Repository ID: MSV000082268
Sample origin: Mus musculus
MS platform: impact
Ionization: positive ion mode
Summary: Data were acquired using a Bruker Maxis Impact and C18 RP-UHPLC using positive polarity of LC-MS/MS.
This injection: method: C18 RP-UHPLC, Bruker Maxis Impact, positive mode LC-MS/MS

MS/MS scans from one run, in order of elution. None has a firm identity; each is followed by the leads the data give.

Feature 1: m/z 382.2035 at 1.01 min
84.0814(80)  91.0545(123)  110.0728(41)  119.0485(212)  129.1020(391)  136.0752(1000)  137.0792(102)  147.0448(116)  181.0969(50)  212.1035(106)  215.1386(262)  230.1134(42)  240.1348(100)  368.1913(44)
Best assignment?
Low-mass fragments fit 91.0545 C7H7+, 84.0814 C5H10N+. No confident formula. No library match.

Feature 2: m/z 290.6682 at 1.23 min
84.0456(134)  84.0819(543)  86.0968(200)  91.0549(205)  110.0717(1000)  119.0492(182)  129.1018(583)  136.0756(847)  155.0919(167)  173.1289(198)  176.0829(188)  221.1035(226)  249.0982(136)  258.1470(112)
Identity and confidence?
Low-mass fragments fit 86.0968 C5H12N+, 84.0819 C5H10N+, 84.0456 C4H6NO+. No confident formula. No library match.

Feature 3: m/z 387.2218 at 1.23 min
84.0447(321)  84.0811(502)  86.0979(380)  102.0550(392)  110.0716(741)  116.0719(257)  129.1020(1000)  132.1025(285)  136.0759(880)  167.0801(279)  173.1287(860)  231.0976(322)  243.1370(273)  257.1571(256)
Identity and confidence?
Low-mass fragments fit 132.1025 C6H14NO2+, 116.0719 C5H10NO2+, 102.0550 C4H8NO2+, 84.0811 C5H10N+, 84.0447 C4H6NO+. No confident formula. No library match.

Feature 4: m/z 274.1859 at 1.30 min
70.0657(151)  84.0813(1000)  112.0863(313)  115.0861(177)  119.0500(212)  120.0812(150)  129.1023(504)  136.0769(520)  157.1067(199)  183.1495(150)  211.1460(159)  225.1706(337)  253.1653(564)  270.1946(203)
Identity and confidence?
Low-mass fragments fit 115.0861 C5H11N2O+, 84.0813 C5H10N+, 70.0657 C4H8N+. No confident formula. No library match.

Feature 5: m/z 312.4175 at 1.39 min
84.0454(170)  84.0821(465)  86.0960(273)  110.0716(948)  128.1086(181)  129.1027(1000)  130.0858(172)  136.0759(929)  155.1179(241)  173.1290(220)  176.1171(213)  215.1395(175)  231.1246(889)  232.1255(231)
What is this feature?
Low-mass fragments fit 86.0960 C5H12N+, 84.0454 C4H6NO+. No confident formula. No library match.

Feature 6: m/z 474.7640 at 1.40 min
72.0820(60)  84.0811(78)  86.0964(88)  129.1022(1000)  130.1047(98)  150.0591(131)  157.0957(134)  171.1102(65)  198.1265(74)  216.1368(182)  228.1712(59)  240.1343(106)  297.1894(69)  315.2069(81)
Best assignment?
Low-mass fragments fit 86.0964 C5H12N+, 84.0811 C5H10N+. No confident formula. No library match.

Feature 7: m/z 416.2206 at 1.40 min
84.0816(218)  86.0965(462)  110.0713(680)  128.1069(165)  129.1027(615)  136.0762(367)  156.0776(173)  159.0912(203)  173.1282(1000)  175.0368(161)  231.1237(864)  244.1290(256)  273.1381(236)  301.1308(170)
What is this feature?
Low-mass fragments fit 110.0713 C5H8N3+, 86.0965 C5H12N+, 84.0816 C5H10N+. No confident formula. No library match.

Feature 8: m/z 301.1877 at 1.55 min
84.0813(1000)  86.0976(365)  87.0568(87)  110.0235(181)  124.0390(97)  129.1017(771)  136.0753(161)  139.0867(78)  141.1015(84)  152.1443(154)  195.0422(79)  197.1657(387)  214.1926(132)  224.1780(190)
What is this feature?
Low-mass fragments fit 152.1443 C10H18N+, 110.0235 C5H4NO2+, 86.0976 C5H12N+, 84.0813 C5H10N+. Formula candidates: C13H25N4O4+ (71% of fragment height). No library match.
